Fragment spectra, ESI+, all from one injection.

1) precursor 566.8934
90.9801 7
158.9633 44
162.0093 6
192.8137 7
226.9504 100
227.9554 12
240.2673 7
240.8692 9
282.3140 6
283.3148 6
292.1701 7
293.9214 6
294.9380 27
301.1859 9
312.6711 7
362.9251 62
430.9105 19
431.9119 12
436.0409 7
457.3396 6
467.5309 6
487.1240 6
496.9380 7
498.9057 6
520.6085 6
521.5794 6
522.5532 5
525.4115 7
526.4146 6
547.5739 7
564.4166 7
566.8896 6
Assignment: Likely inorganic or metal-containing ion. Retention time: 12.1 min.

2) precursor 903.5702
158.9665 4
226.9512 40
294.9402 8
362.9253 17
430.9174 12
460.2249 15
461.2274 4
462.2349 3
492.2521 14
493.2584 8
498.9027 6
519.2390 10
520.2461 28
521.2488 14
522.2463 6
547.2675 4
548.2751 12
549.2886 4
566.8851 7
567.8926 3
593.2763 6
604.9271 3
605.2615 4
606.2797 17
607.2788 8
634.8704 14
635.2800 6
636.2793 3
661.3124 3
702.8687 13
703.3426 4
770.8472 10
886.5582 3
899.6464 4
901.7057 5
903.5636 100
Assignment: Ion C55H75N4O7+, likely [M+H]+ of C55H74N4O7; structure open. Likely class: Tetrapyrroles and derivatives. A better scan would help confirm this. Retention time: 12.1 min.
Fragment ions: 462.2349 C27H32N3O4+; 522.2463 C30H36NO7+; 593.2763 C35H37N4O5+; 605.2615 C37H37N2O6+; 606.2797 C38H40NO6+; 607.2788 C37H39N2O6+; 661.3124 C42H45O7+; 903.5636 precursor
Possible structures for C55H74N4O7 [M+H]+ (probability): C=Cc1c(C)c2cc3nc(c4c5nc(cc6[nH]c(cc1[nH]2)c(C)c6CC)C(C)=C5C(=O)OC4(O)C(=O)OC)C(CCC(=O)OCC=C(C)CCCC(C)CCCC(C)CCCC(C)C)C3C, p=9%; CCC1=C(C)C2=NC1=CC1=C(C)C3=C(O)C(O)(C(=O)OC)C(=C4NC(=CC5=NC(=C2)C(C(C)=O)=C5C)C(C)C4CCC(=O)OCC=C(C)CCCC(C)CCCC(C)CCCC(C)C)C3=N1, p=3%; something else, p=88%

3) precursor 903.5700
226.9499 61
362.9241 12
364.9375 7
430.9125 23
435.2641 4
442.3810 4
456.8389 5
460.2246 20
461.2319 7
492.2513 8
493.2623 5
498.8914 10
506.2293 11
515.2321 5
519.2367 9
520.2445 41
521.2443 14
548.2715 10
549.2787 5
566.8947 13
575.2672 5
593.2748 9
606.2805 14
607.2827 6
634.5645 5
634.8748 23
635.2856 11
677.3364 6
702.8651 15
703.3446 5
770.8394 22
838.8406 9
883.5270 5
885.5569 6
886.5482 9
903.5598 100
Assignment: Ion C55H75N4O7+, likely [M+H]+ of C55H74N4O7; structure open. Retention time: 12.1 min.

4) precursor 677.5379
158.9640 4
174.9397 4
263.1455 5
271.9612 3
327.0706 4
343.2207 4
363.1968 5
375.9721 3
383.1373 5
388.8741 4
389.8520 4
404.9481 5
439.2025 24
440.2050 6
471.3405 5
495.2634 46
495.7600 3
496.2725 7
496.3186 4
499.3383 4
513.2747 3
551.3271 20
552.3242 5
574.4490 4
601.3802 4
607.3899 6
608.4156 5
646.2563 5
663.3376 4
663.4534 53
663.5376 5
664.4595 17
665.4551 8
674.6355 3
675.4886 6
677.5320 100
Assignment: Likely inorganic or metal-containing ion. A better scan would help confirm this. Retention time: 12.0 min.

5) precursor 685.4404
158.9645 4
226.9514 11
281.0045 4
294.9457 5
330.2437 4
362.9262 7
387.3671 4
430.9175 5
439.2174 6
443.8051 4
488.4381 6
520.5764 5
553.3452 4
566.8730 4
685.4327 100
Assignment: Ion formula probably C42H63NaO4P+. Another ion of the same compound would help confirm this. Retention time: 12.5 min.

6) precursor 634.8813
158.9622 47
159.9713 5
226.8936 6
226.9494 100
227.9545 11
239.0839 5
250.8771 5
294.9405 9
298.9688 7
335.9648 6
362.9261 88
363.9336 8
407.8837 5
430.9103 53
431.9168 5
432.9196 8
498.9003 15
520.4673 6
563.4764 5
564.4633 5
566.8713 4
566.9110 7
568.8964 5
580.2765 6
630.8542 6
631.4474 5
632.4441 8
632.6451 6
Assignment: Likely inorganic or metal-containing ion. Retention time: 12.5 min.

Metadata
Sample origin: Cyanobacteria
Acquired on: maXis
Preparation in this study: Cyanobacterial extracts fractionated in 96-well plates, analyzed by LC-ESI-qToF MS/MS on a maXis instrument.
This injection: method: LC-ESI-qToF MS/MS, maXis
Project: Cyanobacteria
